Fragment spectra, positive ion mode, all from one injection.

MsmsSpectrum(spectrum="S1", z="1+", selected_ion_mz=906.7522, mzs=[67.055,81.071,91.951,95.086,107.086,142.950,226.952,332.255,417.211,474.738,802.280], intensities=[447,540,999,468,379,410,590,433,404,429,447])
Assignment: Best ion formula, uncertain: C58H100NO6+. Some main peaks are unassigned, so the spectrum may be mixed. Retention time: 19.4 min. Collision energy 27.5.

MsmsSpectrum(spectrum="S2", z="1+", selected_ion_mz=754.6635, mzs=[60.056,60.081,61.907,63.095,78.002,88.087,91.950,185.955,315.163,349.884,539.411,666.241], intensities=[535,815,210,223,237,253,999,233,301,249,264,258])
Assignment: Low-mass fragments fit 88.087 C3H10N3+, 60.081 C3H10N+. Retention time: 18.8 min. Collision energy 27.5.

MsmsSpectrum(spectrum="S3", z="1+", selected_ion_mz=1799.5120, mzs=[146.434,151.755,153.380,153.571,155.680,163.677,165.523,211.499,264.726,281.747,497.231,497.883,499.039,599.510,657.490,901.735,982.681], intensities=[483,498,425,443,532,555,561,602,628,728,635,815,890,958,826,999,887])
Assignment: Best ion formula, uncertain: C116H200NO12+. Another ion of the same compound would help confirm this. Some main peaks are unassigned, so the spectrum may be mixed. Retention time: 19.9 min. Collision energy 27.5.

MsmsSpectrum(spectrum="S4", selected_ion_mz=922.7768, mzs=[67.055,81.070,83.086,86.928,91.055,91.950,93.070,95.086,107.087,121.102,121.158,135.118,161.003,226.904,303.130], intensities=[144,332,113,116,161,999,125,338,131,190,105,135,97,114,121], ion=["C5H7+","C6H9+","C6H11+","","C7H7+","","C7H9+","C7H11+","C8H11+","C9H13+","","C10H15+","","",""])
Assignment: Best ion formula, uncertain: C59H104NO6+. A better scan would help confirm this. Retention time: 19.5 min. Collision energy 27.5.

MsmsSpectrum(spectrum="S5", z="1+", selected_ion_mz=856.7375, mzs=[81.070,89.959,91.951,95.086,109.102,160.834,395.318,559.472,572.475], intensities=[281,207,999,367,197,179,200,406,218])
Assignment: Best ion formula, uncertain: C54H98NO6+. Retention time: 19.4 min. Collision energy 27.5.

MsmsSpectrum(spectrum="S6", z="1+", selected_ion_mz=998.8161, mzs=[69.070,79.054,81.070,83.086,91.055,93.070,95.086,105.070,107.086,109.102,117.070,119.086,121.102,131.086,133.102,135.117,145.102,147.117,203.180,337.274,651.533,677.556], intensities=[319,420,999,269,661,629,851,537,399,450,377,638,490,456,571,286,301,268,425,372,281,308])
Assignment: Best ion formula, uncertain: C65H106NO6+. Retention time: 20.1 min. Collision energy 27.5.

MsmsSpectrum(spectrum="S7", z="1+", selected_ion_mz=999.7384, mzs=[72.925,79.055,81.070,91.054,91.949,91.955,93.070,95.086,135.971,193.778,351.230,554.675,649.520,671.500,717.479,843.428,882.238,917.506,999.743], intensities=[72,88,121,76,135,154,114,76,81,71,116,88,296,594,140,106,95,92,999], ion=["","C6H7+","C6H9+","C7H7+","","","C7H9+","C7H11+","","","C22H32NaO2+","","","C43H68NaO4+","","","","","precursor"])
Assignment: Ion C65H100NaO6+, likely [M+Na]+ of C65H100O6; structure open. Likely class: Glycerolipids. A better scan would help confirm this. Retention time: 19.6 min. Collision energy 27.5.

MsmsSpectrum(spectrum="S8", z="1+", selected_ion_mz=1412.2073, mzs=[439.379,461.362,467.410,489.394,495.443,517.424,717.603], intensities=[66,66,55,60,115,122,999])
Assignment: Best ion formula, uncertain: C86H164NaO12+. Some main peaks are unassigned, so the spectrum may be mixed. Retention time: 18.8 min. Collision energy 27.5.

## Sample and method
Instrument: Thermo Q Exactive Orbitrap
Run type: pooled QC
Sample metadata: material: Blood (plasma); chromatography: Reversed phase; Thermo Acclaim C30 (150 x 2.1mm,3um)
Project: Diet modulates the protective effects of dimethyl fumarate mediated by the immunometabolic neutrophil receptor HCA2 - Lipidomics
